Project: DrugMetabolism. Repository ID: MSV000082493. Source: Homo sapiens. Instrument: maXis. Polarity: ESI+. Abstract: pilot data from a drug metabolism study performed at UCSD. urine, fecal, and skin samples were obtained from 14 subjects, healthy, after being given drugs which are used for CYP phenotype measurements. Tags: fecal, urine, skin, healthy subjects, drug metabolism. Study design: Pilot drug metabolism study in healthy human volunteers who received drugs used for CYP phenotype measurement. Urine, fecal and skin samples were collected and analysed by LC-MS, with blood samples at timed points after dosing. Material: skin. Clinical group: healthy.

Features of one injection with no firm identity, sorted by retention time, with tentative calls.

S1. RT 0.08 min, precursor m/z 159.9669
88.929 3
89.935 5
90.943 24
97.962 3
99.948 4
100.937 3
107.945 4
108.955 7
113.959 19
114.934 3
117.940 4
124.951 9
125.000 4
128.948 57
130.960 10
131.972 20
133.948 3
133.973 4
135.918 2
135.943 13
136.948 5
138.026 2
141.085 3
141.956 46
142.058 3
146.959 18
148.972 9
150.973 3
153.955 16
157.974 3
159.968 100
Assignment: Reads as inorganic or metal-containing ion. This scan alone may not settle the call.

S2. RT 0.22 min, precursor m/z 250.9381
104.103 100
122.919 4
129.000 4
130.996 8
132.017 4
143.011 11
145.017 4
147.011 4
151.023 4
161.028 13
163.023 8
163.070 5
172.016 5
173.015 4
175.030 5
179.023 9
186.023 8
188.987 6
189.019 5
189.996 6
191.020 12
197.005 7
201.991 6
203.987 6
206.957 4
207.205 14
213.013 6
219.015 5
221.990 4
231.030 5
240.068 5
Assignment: Reads as inorganic or metal-containing ion. This scan alone may not settle the call.

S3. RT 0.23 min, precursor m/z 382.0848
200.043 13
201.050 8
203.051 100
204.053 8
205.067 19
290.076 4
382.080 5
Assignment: Formula candidates: C13H17N3NaO9+, score 0.18. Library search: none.

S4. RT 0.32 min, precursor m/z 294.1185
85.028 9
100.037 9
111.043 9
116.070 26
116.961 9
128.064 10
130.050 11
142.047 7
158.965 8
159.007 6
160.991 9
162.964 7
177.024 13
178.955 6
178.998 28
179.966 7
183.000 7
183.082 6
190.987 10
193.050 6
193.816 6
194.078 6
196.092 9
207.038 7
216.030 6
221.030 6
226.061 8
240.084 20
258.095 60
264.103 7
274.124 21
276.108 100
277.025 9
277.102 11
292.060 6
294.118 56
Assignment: Losses from the precursor: H2O to 276.108, 2 H2O to 258.095, 3 H2O to 240.084. Fragments with one fitting formula: 116.070 C5H10NO2+. Formula: undetermined. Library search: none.

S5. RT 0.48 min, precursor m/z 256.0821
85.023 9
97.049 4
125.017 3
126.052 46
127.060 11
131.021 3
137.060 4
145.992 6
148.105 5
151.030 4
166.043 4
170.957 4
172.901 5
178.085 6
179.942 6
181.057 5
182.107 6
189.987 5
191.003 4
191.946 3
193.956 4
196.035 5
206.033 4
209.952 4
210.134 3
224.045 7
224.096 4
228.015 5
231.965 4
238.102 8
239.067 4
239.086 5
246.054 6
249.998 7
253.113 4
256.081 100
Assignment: Best ion formula, uncertain: C11H14NO6+.

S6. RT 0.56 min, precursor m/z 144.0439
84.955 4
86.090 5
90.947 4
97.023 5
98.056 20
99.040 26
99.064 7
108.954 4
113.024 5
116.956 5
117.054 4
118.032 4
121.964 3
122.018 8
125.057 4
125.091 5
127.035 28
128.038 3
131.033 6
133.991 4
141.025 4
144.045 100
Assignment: Fragments with one fitting formula: 113.024 C5H5O3+. Formula: undetermined. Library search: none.

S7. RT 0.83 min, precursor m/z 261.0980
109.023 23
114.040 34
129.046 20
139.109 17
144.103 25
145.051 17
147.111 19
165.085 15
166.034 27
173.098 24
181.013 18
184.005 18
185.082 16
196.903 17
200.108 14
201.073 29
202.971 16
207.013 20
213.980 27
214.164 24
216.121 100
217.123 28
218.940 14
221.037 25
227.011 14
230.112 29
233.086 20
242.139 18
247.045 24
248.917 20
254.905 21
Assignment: Fragments with one fitting formula: 147.111 C6H15N2O2+, 144.103 C7H14NO2+. Formula: undetermined. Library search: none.

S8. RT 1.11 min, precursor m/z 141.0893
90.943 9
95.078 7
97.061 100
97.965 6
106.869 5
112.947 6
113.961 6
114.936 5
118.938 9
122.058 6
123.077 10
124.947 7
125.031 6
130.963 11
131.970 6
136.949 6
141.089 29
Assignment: Composition C8H13O2+; not identified further. This scan alone may not settle the call. Some main peaks are unassigned, so the spectrum may be mixed.

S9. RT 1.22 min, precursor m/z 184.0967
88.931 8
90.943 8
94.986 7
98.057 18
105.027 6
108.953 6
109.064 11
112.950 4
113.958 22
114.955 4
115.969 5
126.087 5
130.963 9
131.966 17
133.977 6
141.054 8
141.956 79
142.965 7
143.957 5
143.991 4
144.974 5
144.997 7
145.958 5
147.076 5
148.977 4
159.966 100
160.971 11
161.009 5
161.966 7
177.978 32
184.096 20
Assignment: Best ion formula, uncertain: C9H14NO3+. The call may need more than this one scan. Some main peaks are unassigned, so the spectrum may be mixed.

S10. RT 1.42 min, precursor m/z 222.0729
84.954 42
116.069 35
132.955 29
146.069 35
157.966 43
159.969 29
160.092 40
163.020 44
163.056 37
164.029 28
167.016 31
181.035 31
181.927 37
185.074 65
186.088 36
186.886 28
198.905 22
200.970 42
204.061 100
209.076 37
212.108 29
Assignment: Losses from the precursor: H2O to 204.061. Fragments with one fitting formula: 116.069 C5H10NO2+. Formula: undetermined. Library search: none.

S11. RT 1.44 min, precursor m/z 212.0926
83.015 7
97.985 5
105.030 22
113.034 4
149.058 100 C9H9O2+ (loss of CH5NO2)
150.051 5
152.980 6
153.026 7
159.964 5
160.902 6
163.994 8
166.044 6
167.069 8 C9H11O3+ (loss of CH3NO)
179.067 6
193.057 7
212.094 27
Assignment: Best ion formula, uncertain: C10H14NO4+. This scan alone may not settle the call.

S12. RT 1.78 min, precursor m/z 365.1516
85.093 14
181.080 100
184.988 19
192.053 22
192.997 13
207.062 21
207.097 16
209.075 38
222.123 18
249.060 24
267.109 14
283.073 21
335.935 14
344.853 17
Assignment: Formula candidates: C12H26N2NaO9+, score 0.17. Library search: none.

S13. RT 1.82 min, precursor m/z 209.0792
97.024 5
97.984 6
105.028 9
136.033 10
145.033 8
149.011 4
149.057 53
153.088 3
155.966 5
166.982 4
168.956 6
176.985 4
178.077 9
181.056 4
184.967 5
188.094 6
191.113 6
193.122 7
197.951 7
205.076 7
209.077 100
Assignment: Best ion formula, uncertain: C9H14NaO4+. This scan alone may not settle the call.

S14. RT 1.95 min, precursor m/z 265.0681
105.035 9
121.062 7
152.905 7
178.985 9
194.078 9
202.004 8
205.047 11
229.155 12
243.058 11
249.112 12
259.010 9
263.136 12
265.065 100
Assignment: Composition C11H14NaO6+; not identified further. This ion alone may not settle the call.

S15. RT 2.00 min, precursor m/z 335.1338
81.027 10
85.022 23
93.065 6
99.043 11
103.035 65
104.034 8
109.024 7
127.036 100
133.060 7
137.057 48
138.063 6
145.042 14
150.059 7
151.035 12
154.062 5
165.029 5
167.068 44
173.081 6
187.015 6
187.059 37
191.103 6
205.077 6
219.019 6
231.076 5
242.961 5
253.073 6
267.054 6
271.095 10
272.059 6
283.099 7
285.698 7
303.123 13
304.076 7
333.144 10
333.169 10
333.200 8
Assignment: Composition C14H23O9+; not identified further. This scan alone may not settle the call. Some main peaks are unassigned, so the spectrum may be mixed.
